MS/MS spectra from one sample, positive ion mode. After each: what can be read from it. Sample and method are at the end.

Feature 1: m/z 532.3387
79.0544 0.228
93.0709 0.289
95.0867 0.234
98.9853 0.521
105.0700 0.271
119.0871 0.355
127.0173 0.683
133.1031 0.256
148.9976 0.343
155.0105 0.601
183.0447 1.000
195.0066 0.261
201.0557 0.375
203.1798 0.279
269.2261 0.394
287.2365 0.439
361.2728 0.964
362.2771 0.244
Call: Tentative composition C27H51NO7P+. RT = 6.0 min.
Ranked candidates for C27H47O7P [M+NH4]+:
- 0.15 CCCCCC=CCC=CCC=CCC=CCCCC(=O)OCC(O)COP(=O)(OCC)OCC (in silico)
- 0.85 other

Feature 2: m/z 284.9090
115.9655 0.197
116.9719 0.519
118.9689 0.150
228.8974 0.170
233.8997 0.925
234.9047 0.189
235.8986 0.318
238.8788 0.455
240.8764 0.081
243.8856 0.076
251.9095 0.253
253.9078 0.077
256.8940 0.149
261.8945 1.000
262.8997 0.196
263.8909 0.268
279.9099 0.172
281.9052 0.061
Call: Reads as inorganic or metal-containing ion. RT = 6.8 min

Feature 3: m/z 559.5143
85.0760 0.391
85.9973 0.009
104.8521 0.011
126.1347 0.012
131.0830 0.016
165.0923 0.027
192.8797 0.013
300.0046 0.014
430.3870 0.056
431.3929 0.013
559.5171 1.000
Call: Ion C34H68N2NaO2+, likely [M+Na]+ of C34H68N2O2; structure open. This ion alone may not settle the call. RT = 7.0 min

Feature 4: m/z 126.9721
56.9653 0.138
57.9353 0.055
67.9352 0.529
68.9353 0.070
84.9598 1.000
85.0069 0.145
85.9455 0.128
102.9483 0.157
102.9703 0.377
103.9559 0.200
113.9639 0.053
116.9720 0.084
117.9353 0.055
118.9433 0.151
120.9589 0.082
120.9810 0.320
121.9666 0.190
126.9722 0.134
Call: Reads as inorganic or metal-containing ion. RT = 7.9 min

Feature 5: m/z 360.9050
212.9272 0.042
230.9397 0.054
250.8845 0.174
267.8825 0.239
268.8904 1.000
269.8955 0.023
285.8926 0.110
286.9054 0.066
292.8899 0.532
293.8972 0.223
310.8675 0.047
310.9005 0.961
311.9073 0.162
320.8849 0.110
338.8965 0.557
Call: Reads as inorganic or metal-containing ion. RT = 8.2 min

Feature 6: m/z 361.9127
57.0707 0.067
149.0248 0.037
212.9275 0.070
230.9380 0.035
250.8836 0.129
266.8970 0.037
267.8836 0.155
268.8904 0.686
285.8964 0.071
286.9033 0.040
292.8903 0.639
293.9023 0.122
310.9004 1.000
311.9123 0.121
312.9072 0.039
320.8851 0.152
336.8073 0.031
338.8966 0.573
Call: Reads as inorganic or metal-containing ion. RT = 8.4 min

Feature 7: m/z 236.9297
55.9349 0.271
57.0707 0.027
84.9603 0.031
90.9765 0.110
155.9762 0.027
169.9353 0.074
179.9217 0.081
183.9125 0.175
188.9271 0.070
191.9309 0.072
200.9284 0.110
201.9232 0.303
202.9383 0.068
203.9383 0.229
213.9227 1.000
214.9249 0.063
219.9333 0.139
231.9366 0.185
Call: Reads as inorganic or metal-containing ion. RT = 8.6 min

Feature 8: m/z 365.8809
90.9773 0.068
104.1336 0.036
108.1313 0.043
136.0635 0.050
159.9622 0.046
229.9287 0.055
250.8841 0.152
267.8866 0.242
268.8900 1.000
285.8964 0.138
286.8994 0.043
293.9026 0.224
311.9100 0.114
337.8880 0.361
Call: Reads as inorganic or metal-containing ion. RT = 8.6 min

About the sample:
Organism: Mus musculus
Acquired on: Q-Exactive
Preparation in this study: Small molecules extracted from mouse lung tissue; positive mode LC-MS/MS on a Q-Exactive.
Sample metadata: time: 4 weeks; genotype: LDLR knockout; method: positive mode LC-MS/MS, Q-Exactive; medium: high-fat diet; treatment: air control; latitude and longitude as deposited: 32.84 N, 117.26 W; setting: On counter; material: lung tissue
Data set: Mouse Lung Tissue Extract
